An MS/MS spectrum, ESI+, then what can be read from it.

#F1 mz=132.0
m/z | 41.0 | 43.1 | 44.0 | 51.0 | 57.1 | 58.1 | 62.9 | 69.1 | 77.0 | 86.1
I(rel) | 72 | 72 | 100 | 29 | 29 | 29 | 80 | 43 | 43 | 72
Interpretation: Tentative composition C5H10NOS+. RT 1.0 min.

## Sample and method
Sample origin: Homo sapiens
Mass spectrometer: ABI Sciex 6600 TripleTOF
Sample: material: breast cancer cells; strain: MCF-7; genotype: YEATS4 knockdown; sample source: MCF-7 cell; chromatography: Reversed phase; ACQUITY UPLC BEH Amide (100 x 2.1mm,1.7um)
Study: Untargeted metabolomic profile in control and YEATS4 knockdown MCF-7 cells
